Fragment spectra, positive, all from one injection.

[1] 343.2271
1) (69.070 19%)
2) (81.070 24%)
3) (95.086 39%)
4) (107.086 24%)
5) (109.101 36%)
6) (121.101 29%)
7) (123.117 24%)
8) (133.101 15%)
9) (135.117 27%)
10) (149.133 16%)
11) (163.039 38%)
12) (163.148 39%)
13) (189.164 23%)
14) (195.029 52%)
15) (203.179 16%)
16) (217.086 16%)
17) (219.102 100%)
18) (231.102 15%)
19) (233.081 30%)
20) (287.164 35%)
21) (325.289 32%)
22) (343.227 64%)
Best ion formula, uncertain: C22H31O3+. Confidence 0.83. RT = 430 s.
Peaks: 69.070: C5H9+ | 81.070: C6H9+ | 95.086: C7H11+ | 107.086: C8H11+ | 109.101: C8H13+ | 123.117: C9H15+ | 149.133: C11H17+ | 163.039: C9H7O3+ | 163.148: C12H19+ | 189.164: C14H21+ | 203.179: C15H23+ | 217.086: C13H13O3+ | 219.102: C13H15O3+ | 231.102: C14H15O3+ | 287.164: C18H23O3+ loss of C4H8 | 343.227: precursor

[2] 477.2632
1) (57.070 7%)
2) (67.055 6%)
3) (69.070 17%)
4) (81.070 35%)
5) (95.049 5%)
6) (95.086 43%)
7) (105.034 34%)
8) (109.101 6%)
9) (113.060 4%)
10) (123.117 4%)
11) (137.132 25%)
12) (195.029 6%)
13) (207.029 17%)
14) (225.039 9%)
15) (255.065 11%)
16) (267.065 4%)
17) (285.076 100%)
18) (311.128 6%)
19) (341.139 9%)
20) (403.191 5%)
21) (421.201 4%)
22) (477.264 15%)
Best ion formula, uncertain: C30H37O5+. Confidence 0.88. RT = 430 s.
Peaks: 57.070: C4H9+ | 67.055: C5H7+ | 69.070: C5H9+ | 81.070: C6H9+ | 95.049: C6H7O+ | 95.086: C7H11+ | 105.034: C7H5O+ | 109.101: C8H13+ | 137.132: C10H17+ | 195.029: C9H7O5+ | 207.029: C10H7O5+ | 255.065: C15H11O4+ | 285.076: C16H13O5+ | 311.128: C19H19O4+ | 341.139: C20H21O5+ | 403.191: C26H27O4+ loss of C4H10O | 421.201: C26H29O5+ loss of C4H8 | 477.264: precursor

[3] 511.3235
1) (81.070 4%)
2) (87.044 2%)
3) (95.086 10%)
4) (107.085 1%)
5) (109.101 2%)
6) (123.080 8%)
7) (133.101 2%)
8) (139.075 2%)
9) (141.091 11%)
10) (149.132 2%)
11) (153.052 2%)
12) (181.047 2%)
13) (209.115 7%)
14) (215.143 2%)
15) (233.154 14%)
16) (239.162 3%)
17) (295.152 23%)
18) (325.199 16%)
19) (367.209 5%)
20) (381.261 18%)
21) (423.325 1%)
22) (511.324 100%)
C26H48NaO8+; most likely C26H48O8 as [M+Na]+. No structure assigned. A better scan would help confirm this. Confidence 0.70. RT = 431 s.
Peaks: 81.070: C6H9+ | 87.044: C4H7O2+ | 95.086: C7H11+ | 107.085: C8H11+ | 109.101: C8H13+ | 123.080: C8H11O+ | 139.075: C8H11O2+ | 141.091: C8H13O2+ | 149.132: C11H17+ | 153.052: C6H10NaO3+ | 181.047: C7H10NaO4+ | 209.115: C10H18NaO3+ | 215.143: C15H19O+ | 233.154: C15H21O2+ | 239.162: C12H24NaO3+ | 295.152: C14H24NaO5+ | 325.199: C16H30NaO5+ | 367.209: C18H32NaO6+ | 381.261: C20H38NaO5+ | 511.324: precursor

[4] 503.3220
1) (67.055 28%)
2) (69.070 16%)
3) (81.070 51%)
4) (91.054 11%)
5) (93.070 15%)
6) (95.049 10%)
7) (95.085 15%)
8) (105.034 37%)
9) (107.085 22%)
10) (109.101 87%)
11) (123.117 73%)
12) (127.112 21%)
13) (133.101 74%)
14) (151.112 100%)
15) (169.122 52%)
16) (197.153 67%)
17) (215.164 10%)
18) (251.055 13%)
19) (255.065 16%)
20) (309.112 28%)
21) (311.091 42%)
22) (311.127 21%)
Best ion formula, uncertain: C26H47O9+. Confidence 0.66. RT = 431 s.
Peaks: 67.055: C5H7+ | 69.070: C5H9+ | 81.070: C6H9+ | 91.054: C7H7+ | 93.070: C7H9+ | 95.049: C6H7O+ | 95.085: C7H11+ | 105.034: C7H5O+ | 107.085: C8H11+ | 109.101: C8H13+ | 123.117: C9H15+ | 127.112: C8H15O+ | 151.112: C10H15O+ | 169.122: C10H17O2+ | 197.153: C12H21O2+ | 215.164: C12H23O3+ | 251.055: C12H11O6+

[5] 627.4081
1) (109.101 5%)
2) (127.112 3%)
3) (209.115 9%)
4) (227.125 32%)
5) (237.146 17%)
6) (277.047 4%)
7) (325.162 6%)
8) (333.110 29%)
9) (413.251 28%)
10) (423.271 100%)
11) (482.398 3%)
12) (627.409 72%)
C32H60NaO10+; most likely C16H30O5 as [2M+Na]+. No structure assigned. Another ion of the same compound would help confirm this. Confidence 0.72. RT = 431 s.
Peaks: 109.101: C8H13+ | 209.115: C10H18NaO3+ | 227.125: C10H20NaO4+ | 237.146: C12H22NaO3+ | 325.162: C15H26NaO6+ | 413.251: C20H38NaO7+ | 423.271: C22H40NaO6+ | 627.409: precursor

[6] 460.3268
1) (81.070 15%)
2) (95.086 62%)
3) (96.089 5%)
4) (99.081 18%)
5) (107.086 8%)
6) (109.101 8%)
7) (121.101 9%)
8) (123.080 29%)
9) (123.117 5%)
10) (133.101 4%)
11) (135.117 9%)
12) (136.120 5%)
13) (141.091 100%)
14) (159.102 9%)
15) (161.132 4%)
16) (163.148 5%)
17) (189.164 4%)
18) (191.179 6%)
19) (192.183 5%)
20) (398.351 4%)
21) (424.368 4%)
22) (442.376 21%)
C24H46NO7+; most likely C24H42O7 as [M+NH4]+. No structure assigned. Confidence 0.90. RT = 432 s.
Peaks: 81.070: C6H9+ | 95.086: C7H11+ | 99.081: C6H11O+ | 107.086: C8H11+ | 109.101: C8H13+ | 123.080: C8H11O+ | 123.117: C9H15+ | 141.091: C8H13O2+ | 159.102: C8H15O3+ | 161.132: C12H17+ | 163.148: C12H19+ | 189.164: C14H21+ | 191.179: C14H23+

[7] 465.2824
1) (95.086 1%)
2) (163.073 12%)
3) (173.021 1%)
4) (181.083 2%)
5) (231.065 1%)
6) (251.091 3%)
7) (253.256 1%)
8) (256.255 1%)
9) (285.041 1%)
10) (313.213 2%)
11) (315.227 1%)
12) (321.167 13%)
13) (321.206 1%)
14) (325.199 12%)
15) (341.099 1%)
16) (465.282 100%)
C24H42NaO7+; most likely C24H42O7 as [M+Na]+. No structure assigned. Another ion of the same compound would help confirm this. Confidence 0.84. RT = 432 s.
Peaks: 95.086: C7H11+ | 163.073: C8H12NaO2+ | 181.083: C8H14NaO3+ | 251.091: C13H15O5+ | 313.213: C19H30NaO2+ | 321.167: C16H26NaO5+ | 321.206: C19H29O4+ | 325.199: C16H30NaO5+ | 465.282: precursor

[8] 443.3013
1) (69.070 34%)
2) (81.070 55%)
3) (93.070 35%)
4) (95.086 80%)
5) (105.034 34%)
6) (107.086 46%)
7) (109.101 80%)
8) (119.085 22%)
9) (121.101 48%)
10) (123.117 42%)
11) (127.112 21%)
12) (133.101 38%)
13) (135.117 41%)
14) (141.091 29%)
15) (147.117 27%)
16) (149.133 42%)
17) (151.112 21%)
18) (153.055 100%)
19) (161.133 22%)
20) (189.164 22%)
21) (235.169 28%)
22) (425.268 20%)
Best ion formula, uncertain: C24H43O7+. A better scan would help confirm this. Confidence 0.87. RT = 432 s.
Peaks: 69.070: C5H9+ | 81.070: C6H9+ | 93.070: C7H9+ | 95.086: C7H11+ | 105.034: C7H5O+ | 107.086: C8H11+ | 109.101: C8H13+ | 119.085: C9H11+ | 123.117: C9H15+ | 127.112: C8H15O+ | 141.091: C8H13O2+ | 147.117: C11H15+ | 149.133: C11H17+ | 151.112: C10H15O+ | 153.055: C8H9O3+ | 161.133: C12H17+ | 189.164: C14H21+ | 235.169: C15H23O2+

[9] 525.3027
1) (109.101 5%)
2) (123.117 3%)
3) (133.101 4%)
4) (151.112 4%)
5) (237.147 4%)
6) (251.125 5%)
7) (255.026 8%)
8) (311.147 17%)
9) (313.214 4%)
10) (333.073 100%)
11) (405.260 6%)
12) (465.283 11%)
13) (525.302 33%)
Best ion formula, uncertain: C26H46NaO9+. A better scan would help confirm this. Some main peaks are unassigned, so the spectrum may be mixed. RT = 433 s

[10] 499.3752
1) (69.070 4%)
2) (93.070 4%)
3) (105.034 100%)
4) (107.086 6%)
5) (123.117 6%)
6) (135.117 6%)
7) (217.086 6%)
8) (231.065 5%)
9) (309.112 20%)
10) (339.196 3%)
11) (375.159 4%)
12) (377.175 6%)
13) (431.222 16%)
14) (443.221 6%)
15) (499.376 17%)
Best ion formula, uncertain: C27H51N2O6+. Another ion of the same compound would help confirm this. Confidence 0.51. RT = 434 s.
Peaks: 69.070: C5H9+ | 105.034: C7H5O+ | 107.086: C8H11+ | 123.117: C9H15+ | 217.086: C13H13O3+ | 231.065: C13H11O4+ | 499.376: precursor

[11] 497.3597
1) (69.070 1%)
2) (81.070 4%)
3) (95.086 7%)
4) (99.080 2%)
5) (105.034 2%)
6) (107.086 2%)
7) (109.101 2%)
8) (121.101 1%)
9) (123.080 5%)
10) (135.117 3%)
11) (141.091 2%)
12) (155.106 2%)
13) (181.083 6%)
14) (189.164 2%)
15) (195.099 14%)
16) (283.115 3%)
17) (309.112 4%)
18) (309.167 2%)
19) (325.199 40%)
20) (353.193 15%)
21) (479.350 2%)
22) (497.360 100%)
Best ion formula, uncertain: C30H50NaO4+. Another ion of the same compound would help confirm this. RT = 434 s

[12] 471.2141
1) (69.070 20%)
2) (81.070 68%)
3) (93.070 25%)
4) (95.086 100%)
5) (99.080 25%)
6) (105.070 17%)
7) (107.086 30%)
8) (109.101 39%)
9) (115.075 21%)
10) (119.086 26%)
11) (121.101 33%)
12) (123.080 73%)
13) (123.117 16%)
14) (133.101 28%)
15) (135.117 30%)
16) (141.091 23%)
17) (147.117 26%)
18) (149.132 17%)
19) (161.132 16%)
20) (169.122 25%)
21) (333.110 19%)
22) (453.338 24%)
Best ion formula, uncertain: C25H36KO6+. Confidence 0.59. RT = 436 s.
Peaks: 69.070: C5H9+ | 81.070: C6H9+ | 93.070: C7H9+ | 95.086: C7H11+ | 99.080: C6H11O+ | 105.070: C8H9+ | 107.086: C8H11+ | 109.101: C8H13+ | 115.075: C6H11O2+ | 119.086: C9H11+ | 123.080: C8H11O+ | 123.117: C9H15+ | 141.091: C8H13O2+ | 147.117: C11H15+ | 149.132: C11H17+ | 161.132: C12H17+ | 169.122: C10H17O2+ | 333.110: C16H22KO5+

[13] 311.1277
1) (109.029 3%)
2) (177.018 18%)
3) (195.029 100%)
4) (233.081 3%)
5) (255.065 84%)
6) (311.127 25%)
The ion is C19H19O4+. Possibly formed in the source. Confidence 0.96. RT = 436 s.
Peaks: 177.018: C9H5O4+ | 255.065: C15H11O4+ loss of C4H8 | 311.127: precursor

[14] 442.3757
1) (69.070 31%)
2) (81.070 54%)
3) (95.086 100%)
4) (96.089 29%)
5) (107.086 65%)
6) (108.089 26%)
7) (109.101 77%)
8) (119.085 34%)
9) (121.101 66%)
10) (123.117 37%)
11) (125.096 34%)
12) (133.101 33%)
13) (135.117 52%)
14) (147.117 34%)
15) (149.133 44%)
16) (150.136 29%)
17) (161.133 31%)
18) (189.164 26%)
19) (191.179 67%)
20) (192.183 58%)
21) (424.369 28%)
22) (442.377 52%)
The ion is C30H49O2+. Likely class: Prenol lipids. What was isolated is the M+1 isotope of that ion. Confidence 0.98. RT = 436 s

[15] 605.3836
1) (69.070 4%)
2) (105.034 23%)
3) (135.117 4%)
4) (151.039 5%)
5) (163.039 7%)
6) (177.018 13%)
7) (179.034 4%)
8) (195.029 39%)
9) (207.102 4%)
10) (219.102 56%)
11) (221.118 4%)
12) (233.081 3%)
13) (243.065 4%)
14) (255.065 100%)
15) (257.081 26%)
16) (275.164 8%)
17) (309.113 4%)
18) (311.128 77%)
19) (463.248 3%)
C38H53O6+; most likely C38H52O6 as [M+H]+. No structure assigned. Confidence 0.83. RT = 437 s.
Peaks: 105.034: C7H5O+ | 151.039: C8H7O3+ | 163.039: C9H7O3+ | 177.018: C9H5O4+ | 195.029: C9H7O5+ | 207.102: C12H15O3+ | 219.102: C13H15O3+ | 243.065: C14H11O4+ | 255.065: C15H11O4+ | 257.081: C15H13O4+ | 275.164: C17H23O3+ | 311.128: C19H19O4+

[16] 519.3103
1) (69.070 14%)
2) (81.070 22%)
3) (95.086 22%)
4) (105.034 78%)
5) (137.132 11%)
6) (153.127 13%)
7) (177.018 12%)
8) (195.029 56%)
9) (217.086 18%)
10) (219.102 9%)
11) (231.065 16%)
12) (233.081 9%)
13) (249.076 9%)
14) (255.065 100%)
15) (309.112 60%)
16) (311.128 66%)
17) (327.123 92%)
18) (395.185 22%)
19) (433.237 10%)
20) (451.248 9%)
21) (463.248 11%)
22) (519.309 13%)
C33H43O5+; most likely C33H42O5 as [M+H]+. No structure assigned. Confidence 0.80. RT = 437 s.
Peaks: 69.070: C5H9+ | 81.070: C6H9+ | 95.086: C7H11+ | 105.034: C7H5O+ | 137.132: C10H17+ | 153.127: C10H17O+ | 177.018: C9H5O4+ | 195.029: C9H7O5+ | 217.086: C13H13O3+ | 219.102: C13H15O3+ | 231.065: C13H11O4+ | 233.081: C13H13O4+ | 249.076: C13H13O5+ | 255.065: C15H11O4+ | 309.112: C19H17O4+ | 311.128: C19H19O4+ | 327.123: C19H19O5+ | 395.185: C24H27O5+ | 433.237: C28H33O4+ loss of C5H10O | 451.248: C28H35O5+ loss of C5H8 | 463.248: C29H35O5+ loss of C4H8 | 519.309: precursor

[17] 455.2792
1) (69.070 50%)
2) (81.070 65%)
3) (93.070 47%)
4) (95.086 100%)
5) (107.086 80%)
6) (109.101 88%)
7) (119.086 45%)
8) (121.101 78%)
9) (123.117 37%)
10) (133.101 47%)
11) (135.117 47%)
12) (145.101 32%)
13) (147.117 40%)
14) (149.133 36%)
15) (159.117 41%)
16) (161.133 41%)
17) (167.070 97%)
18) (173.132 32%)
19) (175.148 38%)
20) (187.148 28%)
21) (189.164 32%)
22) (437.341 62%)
Best ion formula, uncertain: C28H39O5+. Confidence 0.69. RT = 438 s.
Peaks: 69.070: C5H9+ | 81.070: C6H9+ | 93.070: C7H9+ | 95.086: C7H11+ | 107.086: C8H11+ | 109.101: C8H13+ | 119.086: C9H11+ | 123.117: C9H15+ | 145.101: C11H13+ | 147.117: C11H15+ | 149.133: C11H17+ | 159.117: C12H15+ | 161.133: C12H17+ | 167.070: C9H11O3+ | 173.132: C13H17+ | 175.148: C13H19+ | 187.148: C14H19+ | 189.164: C14H21+

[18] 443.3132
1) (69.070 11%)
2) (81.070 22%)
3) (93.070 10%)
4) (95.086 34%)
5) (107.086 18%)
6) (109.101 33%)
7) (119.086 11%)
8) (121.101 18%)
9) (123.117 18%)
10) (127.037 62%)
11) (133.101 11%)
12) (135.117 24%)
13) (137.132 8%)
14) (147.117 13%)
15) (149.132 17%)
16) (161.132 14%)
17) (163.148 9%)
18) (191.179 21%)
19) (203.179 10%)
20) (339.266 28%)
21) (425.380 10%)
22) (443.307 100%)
By mass alone: 163.148 C12H19+, 161.132 C12H17+, 149.132 C11H17+, 147.117 C11H15+, 137.132 C10H17+, 123.117 C9H15+, 119.086 C9H11+, 109.101 C8H13+, 107.086 C8H11+, 95.086 C7H11+, 93.070 C7H9+, 81.070 C6H9+, 69.070 C5H9+. Tentative formulas, best first: C26H44NaO4+ (96% of fragment height). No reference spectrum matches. RT = 438 s

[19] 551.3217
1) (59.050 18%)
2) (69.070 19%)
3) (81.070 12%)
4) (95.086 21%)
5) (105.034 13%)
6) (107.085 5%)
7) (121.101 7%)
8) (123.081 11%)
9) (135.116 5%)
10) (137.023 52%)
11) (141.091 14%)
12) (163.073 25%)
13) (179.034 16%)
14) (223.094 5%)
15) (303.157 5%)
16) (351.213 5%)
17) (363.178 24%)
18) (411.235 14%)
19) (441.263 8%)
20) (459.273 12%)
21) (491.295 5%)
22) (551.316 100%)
By mass alone: 141.091 C8H13O2+, 123.081 C8H11O+, 107.085 C8H11+, 95.086 C7H11+, 81.070 C6H9+, 69.070 C5H9+, 59.050 C3H7O+. No confident formula. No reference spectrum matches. RT = 439 s

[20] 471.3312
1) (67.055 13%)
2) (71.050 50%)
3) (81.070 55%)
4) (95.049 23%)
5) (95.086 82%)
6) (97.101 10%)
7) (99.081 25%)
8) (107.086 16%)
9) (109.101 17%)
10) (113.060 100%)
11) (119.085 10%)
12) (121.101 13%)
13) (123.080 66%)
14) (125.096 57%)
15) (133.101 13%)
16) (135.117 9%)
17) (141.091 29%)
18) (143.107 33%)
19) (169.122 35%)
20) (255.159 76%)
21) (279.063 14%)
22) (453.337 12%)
Tentative formulas, best first: C26H47O7+ (94% of fragment height). Top candidate: [M+H]+ of C26H46O7. If C26H47O7+: fragments: 255.159 C14H23O4+, 169.122 C10H17O2+, 143.107 C8H15O2+, 141.091 C8H13O2+, 125.096 C8H13O+, 123.080 C8H11O+, 119.085 C9H11+, 113.060 C6H9O2+, 109.101 C8H13+, 107.086 C8H11+, 99.081 C6H11O+, 97.101 C7H13+, 95.086 C7H11+, 95.049 C6H7O+, 81.070 C6H9+, 71.050 C4H7O+, 67.055 C5H7+. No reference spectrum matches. RT = 439 s

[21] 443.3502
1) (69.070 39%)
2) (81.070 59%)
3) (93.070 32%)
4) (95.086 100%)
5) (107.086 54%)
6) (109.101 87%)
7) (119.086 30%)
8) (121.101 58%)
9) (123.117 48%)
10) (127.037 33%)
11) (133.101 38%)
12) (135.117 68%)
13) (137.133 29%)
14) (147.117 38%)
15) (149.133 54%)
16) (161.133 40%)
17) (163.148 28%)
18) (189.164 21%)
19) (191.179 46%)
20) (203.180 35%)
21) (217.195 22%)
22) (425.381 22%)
C29H47O3+; most likely C29H46O3 as [M+H]+. No structure assigned. Confidence 0.84. RT = 440 s.
Peaks: 69.070: C5H9+ | 81.070: C6H9+ | 93.070: C7H9+ | 95.086: C7H11+ | 107.086: C8H11+ | 109.101: C8H13+ | 119.086: C9H11+ | 123.117: C9H15+ | 137.133: C10H17+ | 147.117: C11H15+ | 149.133: C11H17+ | 161.133: C12H17+ | 163.148: C12H19+ | 189.164: C14H21+ | 191.179: C14H23+ | 203.180: C15H23+ | 217.195: C16H25+

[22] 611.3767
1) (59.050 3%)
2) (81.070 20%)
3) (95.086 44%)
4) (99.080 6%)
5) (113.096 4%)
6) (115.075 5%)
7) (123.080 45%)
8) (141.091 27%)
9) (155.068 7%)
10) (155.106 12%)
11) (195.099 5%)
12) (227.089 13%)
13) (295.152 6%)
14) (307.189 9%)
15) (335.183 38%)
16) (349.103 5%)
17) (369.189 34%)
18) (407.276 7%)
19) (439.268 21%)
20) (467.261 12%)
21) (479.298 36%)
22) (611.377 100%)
By mass alone: 155.106 C9H15O2+, 141.091 C8H13O2+, 123.080 C8H11O+, 115.075 C6H11O2+, 113.096 C7H13O+, 99.080 C6H11O+, 95.086 C7H11+, 81.070 C6H9+, 59.050 C3H7O+. Tentative formulas, best first: C31H56NaO10+ (97% of fragment height). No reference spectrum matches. RT = 440 s

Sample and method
Source given for the study: environmental samples
MS platform: Q Exactive
Study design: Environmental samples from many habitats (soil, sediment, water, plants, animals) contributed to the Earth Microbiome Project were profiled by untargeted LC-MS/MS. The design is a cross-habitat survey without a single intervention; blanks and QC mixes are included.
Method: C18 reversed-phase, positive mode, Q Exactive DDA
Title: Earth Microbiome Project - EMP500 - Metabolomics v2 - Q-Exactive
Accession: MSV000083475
